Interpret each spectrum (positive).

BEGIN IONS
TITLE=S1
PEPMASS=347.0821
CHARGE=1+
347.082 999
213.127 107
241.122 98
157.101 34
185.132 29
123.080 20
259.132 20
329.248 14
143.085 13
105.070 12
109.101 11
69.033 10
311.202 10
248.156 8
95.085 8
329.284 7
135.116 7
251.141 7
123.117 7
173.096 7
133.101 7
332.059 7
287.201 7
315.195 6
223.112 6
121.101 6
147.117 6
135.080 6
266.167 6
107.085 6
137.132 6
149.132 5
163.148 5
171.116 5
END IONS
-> By mass alone: 143.085 C11H11+, 137.132 C10H17+, 135.080 C9H11O+, 133.101 C10H13+, 123.117 C9H15+, 123.080 C8H11O+, 121.101 C9H13+, 109.101 C8H13+, 107.085 C8H11+, 105.070 C8H9+, 95.085 C7H11+, 69.033 C4H5O+. Tentative formulas, best first: C14H20ClN2O4S+ 0.19. tR 607 s.

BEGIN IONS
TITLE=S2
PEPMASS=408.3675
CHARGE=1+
89.059 999
195.122 790 C8H19O5+
133.086 750
350.065 394
366.098 300
363.310 246 C20H43O5+ (C2H7N lost)
320.228 201
107.070 191 C4H11O3+
71.086 180 C5H11+
177.112 177
390.245 157
85.101 150 C6H13+
151.096 142 C6H15O4+
123.117 130 C9H15+
107.086 124 C8H11+
97.101 116 C7H13+
319.226 114
95.086 91 C7H11+
191.178 88 C14H23+
134.089 84
90.063 84
161.132 66 C12H17+
362.960 66
336.197 62
69.070 60 C5H9+
149.132 59 C11H17+
83.086 59 C6H11+
112.084 58
362.275 58
269.151 58
323.840 56
123.081 56 C8H11O+
137.097 55 C9H13O+
364.081 54
END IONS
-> C22H50NO5+; most likely C22H46O5 as [M+NH4]+. No structure assigned. Estimated probability 0.75. tR 611 s.
Ranked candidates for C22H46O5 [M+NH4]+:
2-[2-[2-(2-tetradecoxyethoxy)ethoxy]ethoxy]ethanol, CCCCCCCCCCCCCCOCCOCCOCCOCCO: 0.38
none of these: 0.62

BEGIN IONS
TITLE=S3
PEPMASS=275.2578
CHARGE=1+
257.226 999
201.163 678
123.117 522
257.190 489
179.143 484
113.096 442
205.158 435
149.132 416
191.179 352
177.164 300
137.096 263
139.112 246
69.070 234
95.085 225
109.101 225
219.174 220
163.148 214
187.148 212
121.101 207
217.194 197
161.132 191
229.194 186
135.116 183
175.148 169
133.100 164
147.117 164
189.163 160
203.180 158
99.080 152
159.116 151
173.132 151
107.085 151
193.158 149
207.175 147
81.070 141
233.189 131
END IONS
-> Ion formula C16H35O3+; adduct and structure open. A better scan would help confirm this. tR 612 s.

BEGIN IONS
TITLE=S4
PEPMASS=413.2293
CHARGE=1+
413.230 999 C23H34NaO5+ (precursor)
357.167 25 C19H26NaO5+ (C4H8 lost)
358.169 5
END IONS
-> Tentative composition C23H34NaO5+. A better scan would help confirm this. Estimated probability 0.77. tR 615 s.

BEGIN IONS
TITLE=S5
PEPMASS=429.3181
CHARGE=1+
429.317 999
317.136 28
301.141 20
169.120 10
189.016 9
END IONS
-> Tentative composition C22H46NaO6+. This ion alone may not settle the call. tR 616 s.

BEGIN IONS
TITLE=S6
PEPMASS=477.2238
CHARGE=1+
477.224 999 C27H34NaO6+ (precursor)
279.062 767 C15H12NaO4+ (C12H22O2 lost)
111.117 177 C8H15+
389.172 167 C23H26NaO4+ (C4H8O2 lost)
280.066 120
390.175 42
171.005 36
69.070 35 C5H9+
91.054 21
112.120 16
199.169 16
END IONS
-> Tentatively CC(C)C(=O)OCC(C)(C)C(OC(=O)c1ccccc1C(=O)OCc1ccccc1)C(C)C or a related isomer (C27H34O6, [M+Na]+). Likely class: Benzene and substituted derivatives. Estimated probability 0.56. tR 624 s.
Ranked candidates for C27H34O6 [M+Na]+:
CC(C)C(=O)OCC(C)(C)C(OC(=O)c1ccccc1C(=O)OCc1ccccc1)C(C)C: 0.56
CCCC(=O)OCC(C)(C)C(OC(=O)c1ccccc1C(=O)OCc1ccccc1)C(C)C: 0.08
CC(C)C(=O)OC(C(C)C)C(C)(C)COC(=O)c1ccccc1C(=O)OCc1ccccc1 (in silico): 0.03
none of these: 0.33

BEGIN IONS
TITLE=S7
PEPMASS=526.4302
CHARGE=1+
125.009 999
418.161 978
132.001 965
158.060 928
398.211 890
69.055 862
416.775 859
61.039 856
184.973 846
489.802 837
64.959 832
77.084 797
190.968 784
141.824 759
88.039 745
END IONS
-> Ion formula C27H60NO8+; adduct and structure open. A better scan would help confirm this. tR 626 s.

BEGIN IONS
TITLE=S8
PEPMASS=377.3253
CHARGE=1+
133.085 999
89.060 990
173.132 683 C13H17+
71.086 587 C5H11+
341.229 397
154.993 387
144.025 383
179.103 374
107.069 371 C4H11O3+
256.252 368
249.300 362
295.771 338
54.976 279
END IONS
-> Tentative composition C21H45O5+. Estimated probability 0.80. tR 628 s.
Ranked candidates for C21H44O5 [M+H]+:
2-[2-[2-(2-tridecoxyethoxy)ethoxy]ethoxy]ethanol, CCCCCCCCCCCCCOCCOCCOCCOCCO: 0.14
2-[2-[2-(2-tridecan-7-yloxyethoxy)ethoxy]ethoxy]ethanol, CCCCCCC(CCCCCC)OCCOCCOCCOCCO: 0.04
2-[2-[2-[2-(11-methyldodecoxy)ethoxy]ethoxy]ethoxy]ethanol, CC(C)CCCCCCCCCCOCCOCCOCCOCCO: 0.04
CCCCCCCCOCCOCCOCCOCCOCC(C)CC: 0.04
2-[2-[2-(2-tridecan-6-yloxyethoxy)ethoxy]ethoxy]ethanol, CCCCCCCC(CCCCC)OCCOCCOCCOCCO: 0.04
none of these: 0.70

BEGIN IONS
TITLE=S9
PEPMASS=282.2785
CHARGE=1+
282.279 999 C18H36NO+ (precursor)
247.242 341 C18H31+ (H2O + NH3 lost)
265.252 261 C18H33O+ (NH3 lost)
97.101 183 C7H13+ (C11H23NO lost)
83.085 132 C6H11+ (C12H25NO lost)
114.091 129 C6H12NO+ (C12H24 lost)
135.117 124 C10H15+ (C8H21NO lost)
111.117 121 C8H15+ (C10H21NO lost)
149.132 118 C11H17+ (C7H19NO lost)
95.085 102 C7H11+ (C11H25NO lost)
128.107 99 C7H14NO+ (C11H22 lost)
109.101 87 C8H13+ (C10H23NO lost)
121.101 83 C9H13+ (C9H23NO lost)
100.075 80 C5H10NO+ (C13H26 lost)
163.148 76
142.122 72 C8H16NO+ (C10H20 lost)
69.070 68 C5H9+
81.070 63 C6H9+
111.080 63 C7H11O+ (C11H25N lost)
123.117 62 C9H15+ (C9H21NO lost)
139.112 59 C9H15O+ (C9H21N lost)
177.164 57
125.096 55 C8H13O+ (C10H23N lost)
156.138 47 C9H18NO+ (C9H18 lost)
97.064 47 C6H9O+ (C12H27N lost)
248.245 46
266.256 45
153.127 44 C10H17O+ (C8H19N lost)
191.179 43
170.154 42 C10H20NO+ (C8H16 lost)
125.132 42 C9H17+ (C9H19NO lost)
71.085 39 C5H11+
85.101 38 C6H13+ (C12H23NO lost)
184.169 37 C11H22NO+ (C7H14 lost)
198.185 37 C12H24NO+ (C6H12 lost)
137.132 36 C10H17+ (C8H19NO lost)
END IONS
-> A weak lead: FA 18:1 amide, C18H35NO, [M+H]+. Estimated probability 0.51. tR 632 s.

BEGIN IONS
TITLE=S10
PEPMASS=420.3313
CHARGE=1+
171.137 999 C10H19O2+
END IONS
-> C22H46NO6+; most likely C22H42O6 as [M+NH4]+. No structure assigned. Estimated probability 0.82. tR 634 s.
Ranked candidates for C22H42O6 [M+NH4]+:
Triethylene glycol bis(2-ethylhexanoate), CCCCC(CC)C(=O)OCCOCCOCCOC(=O)C(CC)CCCC: 0.13
2-[2-(2-octanoyloxyethoxy)ethoxy]ethyl octanoate, CCCCCCCC(=O)OCCOCCOCCOC(=O)CCCCCCC: 0.05
none of these: 0.82

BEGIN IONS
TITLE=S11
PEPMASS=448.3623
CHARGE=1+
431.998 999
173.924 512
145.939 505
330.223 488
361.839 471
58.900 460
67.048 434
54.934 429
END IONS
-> Tentative composition C24H50NO6+. A better scan would help confirm this. tR 635 s.

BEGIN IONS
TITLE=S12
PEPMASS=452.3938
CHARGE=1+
89.059 999
133.085 904
239.148 295 C10H23O6+
85.101 184 C6H13+
71.085 163 C5H11+
177.112 131
151.096 115 C6H15O4+
107.070 82 C4H11O3+
97.101 81 C7H13+
195.122 64 C8H19O5+
109.101 62 C8H13+
130.085 58
57.070 49 C4H9+
83.085 46 C6H11+
111.116 44 C8H15+
229.158 41
125.096 41 C8H13O+
END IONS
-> Likely CCCCCCCCCCCCCCOCCOCCOCCOCCOCCO or a close isomer (C24H50O6, [M+NH4]+). Likely class: Organooxygen compounds. Estimated probability 0.73. tR 643 s.
Ranked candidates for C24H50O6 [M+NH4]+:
CCCCCCCCCCCCCCOCCOCCOCCOCCOCCO: 0.73
none of these: 0.27

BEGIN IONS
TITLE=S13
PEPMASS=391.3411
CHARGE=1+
89.059 999
133.086 590
195.122 230 C8H19O5+ (C14H28 lost)
71.086 209 C5H11+
85.101 209 C6H13+
109.101 202 C8H13+
123.116 166 C9H15+
97.101 146 C7H13+
107.070 138 C4H11O3+
151.096 114 C6H15O4+
151.147 114 C11H19+
137.132 107 C10H17+
83.085 101 C6H11+
95.085 95 C7H11+
111.116 93 C8H15+
97.065 90 C6H9O+
69.070 85 C5H9+
177.111 77
57.071 70
130.086 56
149.132 56 C11H17+
125.095 51 C8H13O+
123.081 47 C8H11O+
81.070 44 C6H9+
191.180 41
127.112 38
125.133 36
121.101 36
165.164 34
57.068 33
85.065 29
373.310 27
73.065 25
119.086 25
193.195 25
135.117 23
END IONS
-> Tentatively 2-[2-[2-(2-tetradecoxyethoxy)ethoxy]ethoxy]ethanol, CCCCCCCCCCCCCCOCCOCCOCCOCCO or a related isomer (C22H46O5, [M+H]+). Likely class: Organooxygen compounds. Estimated probability 0.60. tR 643 s.
Ranked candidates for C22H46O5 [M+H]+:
2-[2-[2-(2-tetradecoxyethoxy)ethoxy]ethoxy]ethanol, CCCCCCCCCCCCCCOCCOCCOCCOCCO: 0.60
none of these: 0.40

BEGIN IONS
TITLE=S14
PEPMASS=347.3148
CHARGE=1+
109.101 999 C8H13+
123.116 888 C9H15+
329.245 820
329.282 804
89.059 642
95.085 637 C7H11+
81.069 480 C6H9+
83.085 474 C6H11+
331.987 444
121.100 444 C9H13+
149.132 411 C11H17+ (C9H26O4 lost)
135.116 408 C10H15+
189.072 406
161.132 398 C12H17+ (C8H26O4 lost)
147.116 388 C11H15+
123.080 380 C8H11O+
279.993 354
97.101 342 C7H13+
163.147 341 C12H19+ (C8H24O4 lost)
137.131 330 C10H17+
165.163 328 C12H21+ (C8H22O4 lost)
165.127 320 C11H17O+ (C9H26O3 lost)
71.085 313 C5H11+
175.057 311
335.996 303
137.095 296 C9H13O+
107.085 292 C8H11+
85.101 282 C6H13+
179.142 278 C12H19O+ (C8H24O3 lost)
173.131 274
125.095 267 C8H13O+
289.250 258
235.167 257
241.121 252
161.095 250
311.200 247
END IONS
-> C20H43O4+; most likely C20H42O4 as [M+H]+. No structure assigned. Estimated probability 0.78. tR 645 s.
Ranked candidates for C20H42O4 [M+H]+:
2-[2-(2-tetradecoxyethoxy)ethoxy]ethanol, CCCCCCCCCCCCCCOCCOCCOCCO: 0.19
none of these: 0.81

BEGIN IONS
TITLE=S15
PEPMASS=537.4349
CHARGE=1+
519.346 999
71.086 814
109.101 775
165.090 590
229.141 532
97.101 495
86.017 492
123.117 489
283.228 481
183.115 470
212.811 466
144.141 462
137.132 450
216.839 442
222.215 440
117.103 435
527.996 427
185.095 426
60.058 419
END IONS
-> Tentative composition C29H61O8+. A better scan would help confirm this. tR 647 s.

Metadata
Source given for the study: environmental samples
Instrument: LTQ Orbitrap Elite
Sample: setting: coastal air; latitude and longitude as deposited: 32.63 N, 117.14 W; material: aerosol; method: LC-MS/MS positive mode, LTQ Orbitrap Elite
Project: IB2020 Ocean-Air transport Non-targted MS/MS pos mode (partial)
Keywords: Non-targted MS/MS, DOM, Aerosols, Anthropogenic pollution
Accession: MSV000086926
